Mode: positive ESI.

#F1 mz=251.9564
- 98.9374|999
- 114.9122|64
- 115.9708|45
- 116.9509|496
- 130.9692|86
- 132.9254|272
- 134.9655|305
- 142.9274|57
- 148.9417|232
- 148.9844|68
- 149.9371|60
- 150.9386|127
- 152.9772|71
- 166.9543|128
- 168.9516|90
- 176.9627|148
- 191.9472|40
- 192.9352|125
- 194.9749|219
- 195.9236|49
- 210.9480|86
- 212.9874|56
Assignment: Likely inorganic or metal-containing ion. (p = 0.80). Retention 47 s.

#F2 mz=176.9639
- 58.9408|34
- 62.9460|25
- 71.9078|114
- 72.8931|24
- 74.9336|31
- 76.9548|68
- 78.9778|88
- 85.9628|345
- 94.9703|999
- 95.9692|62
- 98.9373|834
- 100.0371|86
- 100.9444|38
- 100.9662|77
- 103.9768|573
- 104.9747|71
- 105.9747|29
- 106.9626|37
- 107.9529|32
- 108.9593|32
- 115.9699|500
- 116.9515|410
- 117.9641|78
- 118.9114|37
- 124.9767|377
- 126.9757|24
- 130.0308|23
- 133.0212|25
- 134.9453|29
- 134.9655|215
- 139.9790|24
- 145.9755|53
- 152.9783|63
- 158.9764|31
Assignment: Likely inorganic or metal-containing ion. (p = 0.80). Retention 58 s.

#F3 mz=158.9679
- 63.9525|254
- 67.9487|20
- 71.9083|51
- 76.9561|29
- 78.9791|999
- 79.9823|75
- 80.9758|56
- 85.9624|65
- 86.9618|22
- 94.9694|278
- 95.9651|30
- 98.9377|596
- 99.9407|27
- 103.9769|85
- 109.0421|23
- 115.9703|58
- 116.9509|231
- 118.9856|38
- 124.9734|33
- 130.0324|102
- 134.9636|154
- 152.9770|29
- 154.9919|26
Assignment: Likely inorganic or metal-containing ion. (p = 0.80). Retention 16 s.

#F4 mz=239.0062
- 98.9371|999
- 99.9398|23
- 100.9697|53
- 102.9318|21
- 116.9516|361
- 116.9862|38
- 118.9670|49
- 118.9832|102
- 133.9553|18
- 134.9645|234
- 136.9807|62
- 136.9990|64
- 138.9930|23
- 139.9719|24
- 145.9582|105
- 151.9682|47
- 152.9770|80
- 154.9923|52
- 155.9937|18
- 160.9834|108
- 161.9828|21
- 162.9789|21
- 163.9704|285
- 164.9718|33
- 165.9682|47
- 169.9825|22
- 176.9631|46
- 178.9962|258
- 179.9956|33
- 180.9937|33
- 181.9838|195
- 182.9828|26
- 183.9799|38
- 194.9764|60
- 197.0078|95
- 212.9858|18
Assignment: Likely inorganic or metal-containing ion. (p = 0.80). Retention 15 s.

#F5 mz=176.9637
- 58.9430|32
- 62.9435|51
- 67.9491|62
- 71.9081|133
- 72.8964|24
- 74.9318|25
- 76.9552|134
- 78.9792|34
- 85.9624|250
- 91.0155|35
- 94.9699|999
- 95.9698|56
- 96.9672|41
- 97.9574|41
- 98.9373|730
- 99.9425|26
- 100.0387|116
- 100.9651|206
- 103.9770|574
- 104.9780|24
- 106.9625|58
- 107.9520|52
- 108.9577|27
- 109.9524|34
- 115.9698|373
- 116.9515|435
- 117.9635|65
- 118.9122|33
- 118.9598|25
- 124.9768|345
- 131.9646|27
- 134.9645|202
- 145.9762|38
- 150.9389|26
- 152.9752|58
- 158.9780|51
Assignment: Likely inorganic or metal-containing ion. (p = 0.80). Retention 96 s.

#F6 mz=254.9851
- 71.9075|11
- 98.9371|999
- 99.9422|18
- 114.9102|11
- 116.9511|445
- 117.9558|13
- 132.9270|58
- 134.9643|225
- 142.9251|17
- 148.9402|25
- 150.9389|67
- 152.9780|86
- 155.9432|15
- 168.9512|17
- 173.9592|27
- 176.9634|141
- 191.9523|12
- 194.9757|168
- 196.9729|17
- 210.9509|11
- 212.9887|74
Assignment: Likely inorganic or metal-containing ion. (p = 0.80). Retention 83 s.

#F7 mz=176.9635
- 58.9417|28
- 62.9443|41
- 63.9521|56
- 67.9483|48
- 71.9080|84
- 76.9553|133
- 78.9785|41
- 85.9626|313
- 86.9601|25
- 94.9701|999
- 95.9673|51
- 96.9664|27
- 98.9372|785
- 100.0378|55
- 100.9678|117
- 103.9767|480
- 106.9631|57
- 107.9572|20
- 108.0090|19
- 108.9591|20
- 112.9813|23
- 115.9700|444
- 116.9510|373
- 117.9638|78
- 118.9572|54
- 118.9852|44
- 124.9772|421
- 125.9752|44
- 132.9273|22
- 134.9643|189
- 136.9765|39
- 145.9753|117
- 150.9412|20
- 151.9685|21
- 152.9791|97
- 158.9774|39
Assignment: Likely inorganic or metal-containing ion. (p = 0.80). Retention 12 s.

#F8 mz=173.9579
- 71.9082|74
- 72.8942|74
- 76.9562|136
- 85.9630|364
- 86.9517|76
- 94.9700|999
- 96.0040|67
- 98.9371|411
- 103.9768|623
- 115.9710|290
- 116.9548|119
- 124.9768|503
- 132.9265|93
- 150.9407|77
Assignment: Likely inorganic or metal-containing ion. (p = 0.65). Retention 27 s.

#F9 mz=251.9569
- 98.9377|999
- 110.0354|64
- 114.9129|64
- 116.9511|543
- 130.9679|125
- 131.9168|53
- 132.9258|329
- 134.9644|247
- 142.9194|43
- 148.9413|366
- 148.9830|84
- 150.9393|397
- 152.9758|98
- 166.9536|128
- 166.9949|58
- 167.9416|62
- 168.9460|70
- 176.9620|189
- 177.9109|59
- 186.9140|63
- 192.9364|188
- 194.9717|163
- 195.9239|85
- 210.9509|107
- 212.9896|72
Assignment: Likely inorganic or metal-containing ion. (p = 0.80). Retention 70 s.

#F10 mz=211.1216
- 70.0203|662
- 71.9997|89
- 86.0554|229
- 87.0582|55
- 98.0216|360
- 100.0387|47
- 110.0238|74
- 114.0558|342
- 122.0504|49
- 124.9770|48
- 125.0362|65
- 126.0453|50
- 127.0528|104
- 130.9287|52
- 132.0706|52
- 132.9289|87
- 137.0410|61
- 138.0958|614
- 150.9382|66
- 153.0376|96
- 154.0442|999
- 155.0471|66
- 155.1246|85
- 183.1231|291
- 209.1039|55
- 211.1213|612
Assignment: Unknown. Retention 90 s.

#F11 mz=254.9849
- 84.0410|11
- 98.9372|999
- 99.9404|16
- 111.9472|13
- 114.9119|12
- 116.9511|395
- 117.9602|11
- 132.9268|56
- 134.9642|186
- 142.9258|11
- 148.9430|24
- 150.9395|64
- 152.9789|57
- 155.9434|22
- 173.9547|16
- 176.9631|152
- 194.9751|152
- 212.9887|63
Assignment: Likely inorganic or metal-containing ion. (p = 0.80). Retention 2 s.

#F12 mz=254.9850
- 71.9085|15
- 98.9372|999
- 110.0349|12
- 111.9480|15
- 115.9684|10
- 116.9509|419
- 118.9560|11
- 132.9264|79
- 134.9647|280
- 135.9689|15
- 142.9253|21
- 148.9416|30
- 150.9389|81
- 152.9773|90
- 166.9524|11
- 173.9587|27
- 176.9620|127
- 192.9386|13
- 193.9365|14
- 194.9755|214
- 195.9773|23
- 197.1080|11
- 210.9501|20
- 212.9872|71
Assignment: Likely inorganic or metal-containing ion. (p = 0.80). Retention 41 s.

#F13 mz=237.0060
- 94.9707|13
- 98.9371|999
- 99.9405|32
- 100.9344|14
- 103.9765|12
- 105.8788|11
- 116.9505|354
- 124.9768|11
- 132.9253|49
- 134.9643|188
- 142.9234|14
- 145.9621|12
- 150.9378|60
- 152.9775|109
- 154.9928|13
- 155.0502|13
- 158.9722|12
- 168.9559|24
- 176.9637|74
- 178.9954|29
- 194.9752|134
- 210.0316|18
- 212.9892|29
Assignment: Likely inorganic or metal-containing ion. (p = 0.80). Retention 104 s.

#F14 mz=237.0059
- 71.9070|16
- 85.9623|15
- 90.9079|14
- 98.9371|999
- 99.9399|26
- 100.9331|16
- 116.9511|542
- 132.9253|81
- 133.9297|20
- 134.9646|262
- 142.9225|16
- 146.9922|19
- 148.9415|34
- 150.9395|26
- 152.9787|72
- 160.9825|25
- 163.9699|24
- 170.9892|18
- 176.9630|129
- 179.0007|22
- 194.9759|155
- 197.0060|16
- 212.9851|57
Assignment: Likely inorganic or metal-containing ion. (p = 0.80). Retention 48 s.

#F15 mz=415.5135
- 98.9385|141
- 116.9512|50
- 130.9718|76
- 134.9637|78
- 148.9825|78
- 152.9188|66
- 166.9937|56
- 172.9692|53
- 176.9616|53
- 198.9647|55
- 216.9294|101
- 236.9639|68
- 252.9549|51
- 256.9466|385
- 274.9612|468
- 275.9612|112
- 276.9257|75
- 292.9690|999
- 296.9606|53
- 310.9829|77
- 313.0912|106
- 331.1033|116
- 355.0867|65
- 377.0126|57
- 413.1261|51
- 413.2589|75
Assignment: Likely inorganic or metal-containing ion. (p = 0.80). Retention 47 s.

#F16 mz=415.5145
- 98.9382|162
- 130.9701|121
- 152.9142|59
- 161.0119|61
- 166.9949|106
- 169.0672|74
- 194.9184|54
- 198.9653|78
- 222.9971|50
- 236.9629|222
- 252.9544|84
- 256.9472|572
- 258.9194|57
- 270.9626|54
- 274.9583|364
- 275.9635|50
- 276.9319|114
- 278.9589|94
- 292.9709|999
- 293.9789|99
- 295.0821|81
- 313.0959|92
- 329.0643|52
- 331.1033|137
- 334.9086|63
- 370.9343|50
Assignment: Likely inorganic or metal-containing ion. (p = 0.80). Retention 84 s.

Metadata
Mass spectrometer: impact HD
Run type: pooled QC
Project: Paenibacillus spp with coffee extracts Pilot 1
Keywords: Paenibacillus, Coffee
Accession: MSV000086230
